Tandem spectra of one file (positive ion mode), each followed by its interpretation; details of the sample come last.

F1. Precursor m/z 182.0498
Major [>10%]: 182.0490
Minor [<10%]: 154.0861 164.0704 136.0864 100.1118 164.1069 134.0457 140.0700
Ion formula probably C6H8N5S+. This spectrum alone may not be enough to confirm it. RT = 2.1 min

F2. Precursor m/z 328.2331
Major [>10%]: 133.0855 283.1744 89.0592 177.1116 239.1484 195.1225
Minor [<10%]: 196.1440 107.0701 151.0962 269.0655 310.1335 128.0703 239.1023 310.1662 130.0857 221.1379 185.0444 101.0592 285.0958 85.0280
Ion C14H34NO7+, likely [M+NH4]+ of C14H30O7; structure open. Confidence 0.88. RT = 2.2 min.
Ranked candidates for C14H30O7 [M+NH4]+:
  CCOCCOCCOCCOCCOCCOCCO, p=61%
  other, p=39%
Peaks:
  89.0592 C4H9O2+
  107.0701 C4H11O3+
  133.0855 C6H13O3+
  151.0962 C6H15O4+
  177.1116 C8H17O4+
  195.1225 C8H19O5+
  239.1484 C10H23O6+ loss of C4H11NO
  283.1744 C12H27O7+ loss of C2H7N

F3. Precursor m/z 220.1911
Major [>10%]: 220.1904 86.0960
Ion C11H26NO3+, likely [M+H]+ of C11H25NO3; structure open. Confidence 0.86. RT = 2.3 min.
Peaks:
  86.0960 C5H12N+
  220.1904 precursor

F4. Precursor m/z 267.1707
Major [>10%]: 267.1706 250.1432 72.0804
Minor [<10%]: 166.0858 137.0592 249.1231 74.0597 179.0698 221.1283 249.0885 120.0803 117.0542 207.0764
Tentatively COc1cc(CCC(=O)NCCCCN)ccc1O (C14H22N2O3, [M+H]+). Class: Phenols. Confidence 0.70. RT = 2.3 min.
Ranked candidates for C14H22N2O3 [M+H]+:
  COc1cc(CCC(=O)NCCCCN)ccc1O, p=70%
  other, p=30%
Peaks:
  72.0804 C4H10N+
  74.0597 C3H8NO+
  137.0592 C8H9O2+
  166.0858 C9H12NO2+
  179.0698 C10H11O3+ loss of C4H12N2
  250.1432 C14H20NO3+ loss of NH3
  267.1706 precursor

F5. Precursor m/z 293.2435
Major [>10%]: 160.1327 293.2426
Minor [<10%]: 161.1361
Tentatively Edetol, CC(O)CN(CCN(CC(C)O)CC(C)O)CC(C)O (C14H32N2O4, [M+H]+). Confidence 0.53. RT = 2.4 min.
Ranked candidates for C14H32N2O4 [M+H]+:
  Edetol, CC(O)CN(CCN(CC(C)O)CC(C)O)CC(C)O, p=53%
  other, p=47%
Peaks:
  160.1327 C8H18NO2+
  293.2426 precursor

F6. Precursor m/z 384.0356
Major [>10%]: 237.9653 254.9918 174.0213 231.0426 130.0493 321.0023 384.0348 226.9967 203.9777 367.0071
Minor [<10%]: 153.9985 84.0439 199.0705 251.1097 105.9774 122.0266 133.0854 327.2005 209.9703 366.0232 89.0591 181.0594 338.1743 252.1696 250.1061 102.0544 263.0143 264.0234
Ion formula probably C11H18N3O6S3+. Confidence 0.69. RT = 2.5 min.
Ranked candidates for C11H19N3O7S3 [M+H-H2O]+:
  NC(CCC(=O)NC(CSSSCC(N)C(=O)O)C(=O)O)C(=O)O (in silico), p=9%
  NC(CSSSCC(N)C(=O)NC(CCC(=O)O)C(=O)O)C(=O)O (in silico), p=8%
  other, p=83%
Peaks:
  84.0439 C4H6NO+
  89.0591 C4H9O2+
  122.0266 C3H8NO2S+
  130.0493 C5H8NO3+
  133.0854 C6H13O3+
  153.9985 C3H8NO2S2+
  174.0213 C6H8NO3S+
  181.0594 C8H9N2O3+
  199.0705 C8H11N2O4+
  203.9777 C6H6NO3S2+
  226.9967 C5H11N2O2S3+
  231.0426 C8H11N2O4S+
  237.9653 C6H8NO3S3+
  254.9918 C6H11N2O3S3+
  321.0023 C10H13N2O4S3+ loss of CH5NO2
  366.0232 C11H16N3O5S3+ loss of H2O
  367.0071 C11H15N2O6S3+ loss of NH3
  384.0348 precursor

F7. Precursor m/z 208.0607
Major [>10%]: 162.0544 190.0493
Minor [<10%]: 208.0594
Ion C10H10NO4+, likely [M+H]+ of C10H9NO4; structure open. Confidence 0.77. RT = 2.7 min.
Ranked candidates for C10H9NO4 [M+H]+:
  6,8-dihydroxy-3,4-dihydroisoquinoline-3-carboxylic acid, O=C(O)C1Cc2cc(O)cc(O)c2C=N1, p=15%
  JS-1, O=C(O)C1Cc2cc(O)c(O)cc2C=N1, p=7%
  2-(1,4-dihydroxyindol-3-yl)acetic acid, O=C(O)Cc1cn(O)c2cccc(O)c12, p=4%
  other, p=74%
Peaks:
  162.0544 C9H8NO2+ loss of CH2O2
  190.0493 C10H8NO3+ loss of H2O
  208.0594 precursor

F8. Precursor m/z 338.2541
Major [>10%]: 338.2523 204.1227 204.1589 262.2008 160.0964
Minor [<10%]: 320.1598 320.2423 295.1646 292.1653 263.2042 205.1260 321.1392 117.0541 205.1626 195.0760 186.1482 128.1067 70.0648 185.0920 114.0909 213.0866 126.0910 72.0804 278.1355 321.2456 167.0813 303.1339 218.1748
Ion C16H36NO6+, likely [M+H]+ of C16H35NO6; structure open. Confidence 0.85. RT = 2.8 min.
Peaks:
  70.0648 C4H8N+
  117.0541 C5H9O3+
  128.1067 C7H14NO+
  160.0964 C7H14NO3+
  204.1589 C10H22NO3+
  262.2008 C13H28NO4+ loss of C3H8O2
  320.2423 C16H34NO5+ loss of H2O
  338.2523 precursor

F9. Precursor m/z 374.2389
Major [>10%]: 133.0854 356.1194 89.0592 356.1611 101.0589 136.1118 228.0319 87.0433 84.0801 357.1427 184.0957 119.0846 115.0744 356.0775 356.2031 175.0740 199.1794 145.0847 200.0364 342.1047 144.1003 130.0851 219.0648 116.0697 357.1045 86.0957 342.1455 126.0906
Ion formula C15H36NO9+; adduct and structure open. A better scan would help confirm this. Confidence 0.97. RT = 2.8 min.
Peaks:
  87.0433 C4H7O2+
  89.0592 C4H9O2+
  101.0589 C5H9O2+
  115.0744 C6H11O2+
  119.0846 C9H11+
  133.0854 C6H13O3+
  145.0847 C7H13O3+
  175.0740 C11H11O2+
  184.0957 C9H14NO3+

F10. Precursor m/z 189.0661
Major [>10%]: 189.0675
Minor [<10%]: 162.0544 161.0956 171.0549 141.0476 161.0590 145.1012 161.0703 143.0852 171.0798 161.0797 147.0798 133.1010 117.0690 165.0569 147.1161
Precursor loses H2O to 171.0549, HCN to 162.0544, CO to 161.0703. By mass alone: 117.0690 C9H9+. RT = 2.8 min

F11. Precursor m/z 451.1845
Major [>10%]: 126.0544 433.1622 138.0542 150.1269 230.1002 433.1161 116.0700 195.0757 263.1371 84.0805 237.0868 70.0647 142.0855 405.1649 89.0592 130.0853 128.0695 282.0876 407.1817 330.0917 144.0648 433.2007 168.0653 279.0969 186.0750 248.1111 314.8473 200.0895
By mass alone: 168.0653 C8H10NO3+, 150.1269 C10H16N+, 144.0648 C6H10NO3+, 142.0855 C7H12NO2+, 138.0542 C7H8NO2+, 126.0544 C6H8NO2+, 116.0700 C5H10NO2+, 89.0592 C4H9O2+, 84.0805 C5H10N+, 70.0647 C4H8N+. RT = 2.9 min

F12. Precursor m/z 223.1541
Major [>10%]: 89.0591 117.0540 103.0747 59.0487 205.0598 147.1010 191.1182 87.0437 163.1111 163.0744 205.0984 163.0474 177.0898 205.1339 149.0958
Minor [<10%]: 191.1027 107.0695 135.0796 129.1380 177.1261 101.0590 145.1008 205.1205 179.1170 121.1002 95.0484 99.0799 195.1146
Ranked ion formulas (unconfirmed): C10H23O5+ 0.64. The first would be C10H22O5 as [M+H]+. Assuming C10H23O5+: assigned ions: 147.1010 C7H15O3+, 135.0796 C9H11O+, 121.1002 C9H13+, 117.0540 C5H9O3+, 107.0695 C4H11O3+, 103.0747 C5H11O2+, 101.0590 C5H9O2+, 99.0799 C6H11O+, 95.0484 C6H7O+, 89.0591 C4H9O2+, 87.0437 C4H7O2+, 59.0487 C3H7O+. RT = 2.9 min

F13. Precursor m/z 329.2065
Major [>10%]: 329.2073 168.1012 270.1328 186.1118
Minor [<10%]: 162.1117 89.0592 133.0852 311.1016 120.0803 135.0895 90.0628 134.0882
Ion formula probably C16H29N2O5+. Confidence 0.79. RT = 3.0 min.
Ranked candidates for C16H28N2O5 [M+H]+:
  C[N+](C)(C)CC(CC(=O)[O-])OC(=O)CCC(=O)N1CCCCC1 (in silico), p=14%
  other, p=86%
Peaks:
  89.0592 C4H9O2+
  120.0803 C8H10N+
  133.0852 C6H13O3+
  162.1117 C7H16NO3+
  168.1012 C9H14NO2+
  186.1118 C9H16NO3+
  270.1328 C13H20NO5+ loss of C3H9N
  329.2073 precursor

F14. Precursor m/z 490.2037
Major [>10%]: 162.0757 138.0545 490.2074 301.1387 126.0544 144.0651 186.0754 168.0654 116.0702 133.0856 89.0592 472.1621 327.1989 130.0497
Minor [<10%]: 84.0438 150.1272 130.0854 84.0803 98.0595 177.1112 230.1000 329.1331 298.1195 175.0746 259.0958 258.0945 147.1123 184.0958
Ranked ion formulas (unconfirmed): C20H32N3O11+ 0.58. The first would be C20H31N3O11 as [M+H]+. Assuming C20H32N3O11+: fragment formulas: 329.1331 C14H21N2O7+, 301.1387 C13H21N2O6+, 259.0958 C15H15O4+, 186.0754 C8H12NO4+, 184.0958 C9H14NO3+, 177.1112 C8H17O4+, 175.0746 C11H11O2+, 168.0654 C8H10NO3+, 162.0757 C6H12NO4+, 150.1272 C10H16N+, 147.1123 C6H15N2O2+, 144.0651 C6H10NO3+, 138.0545 C7H8NO2+, 133.0856 C6H13O3+, 130.0854 C6H12NO2+, 130.0497 C5H8NO3+, 126.0544 C6H8NO2+, 116.0702 C5H10NO2+, 98.0595 C5H8NO+, 89.0592 C4H9O2+, 84.0803 C5H10N+, 84.0438 C4H6NO+. RT = 3.1 min

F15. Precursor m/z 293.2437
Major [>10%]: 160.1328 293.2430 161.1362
Tentatively Edetol, CC(O)CN(CCN(CC(C)O)CC(C)O)CC(C)O (C14H32N2O4, [M+H]+). Confidence 0.53. RT = 3.1 min.
Ranked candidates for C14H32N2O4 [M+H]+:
  Edetol, CC(O)CN(CCN(CC(C)O)CC(C)O)CC(C)O, p=53%
  other, p=47%
Peaks:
  160.1328 C8H18NO2+
  293.2430 precursor

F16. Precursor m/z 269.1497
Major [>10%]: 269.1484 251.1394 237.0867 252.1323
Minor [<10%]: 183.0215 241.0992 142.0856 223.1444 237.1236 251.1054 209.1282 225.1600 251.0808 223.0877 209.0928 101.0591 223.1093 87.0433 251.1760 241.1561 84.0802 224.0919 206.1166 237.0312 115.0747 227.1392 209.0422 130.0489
Ion formula probably C13H21N2O4+. RT = 3.2 min

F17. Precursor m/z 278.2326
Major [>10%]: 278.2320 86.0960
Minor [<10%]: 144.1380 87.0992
Ion formula probably C14H32NO4+. Confidence 0.68. RT = 3.3 min.
Peaks:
  86.0960 C5H12N+
  144.1380 C8H18NO+
  278.2320 precursor

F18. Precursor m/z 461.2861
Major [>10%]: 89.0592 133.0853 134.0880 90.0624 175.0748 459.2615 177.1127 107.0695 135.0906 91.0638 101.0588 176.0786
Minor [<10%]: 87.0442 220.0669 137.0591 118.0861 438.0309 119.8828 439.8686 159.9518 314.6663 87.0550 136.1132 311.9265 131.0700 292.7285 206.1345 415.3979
By mass alone: 133.0853 C6H13O3+, 131.0700 C6H11O3+, 118.0861 C5H12NO2+, 107.0695 C4H11O3+, 89.0592 C4H9O2+, 87.0550 C3H7N2O+, 87.0442 C4H7O2+. Ranked ion formulas (unconfirmed): C22H41N2O8+ 0.16. RT = 3.7 min

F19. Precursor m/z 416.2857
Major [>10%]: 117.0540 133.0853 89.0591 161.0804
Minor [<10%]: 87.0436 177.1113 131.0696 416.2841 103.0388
Ion C18H42NO9+, likely [M+NH4]+ of C18H38O9; structure open. Confidence 0.85. RT = 3.9 min.
Peaks:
  87.0436 C4H7O2+
  89.0591 C4H9O2+
  117.0540 C5H9O3+
  131.0696 C6H11O3+
  133.0853 C6H13O3+
  161.0804 C7H13O4+
  177.1113 C8H17O4+
  416.2841 precursor

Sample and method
Source given for the study: environmental samples
Mass spectrometer: LTQ Orbitrap Elite
Latitude and longitude as deposited: 32.55 N, 117.08 W
Site: Tijuana River
Material: seawater or river water
Setting: river water (Tijuana River)
Method: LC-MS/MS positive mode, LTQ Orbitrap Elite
Extract: PPL solid-phase extraction
Data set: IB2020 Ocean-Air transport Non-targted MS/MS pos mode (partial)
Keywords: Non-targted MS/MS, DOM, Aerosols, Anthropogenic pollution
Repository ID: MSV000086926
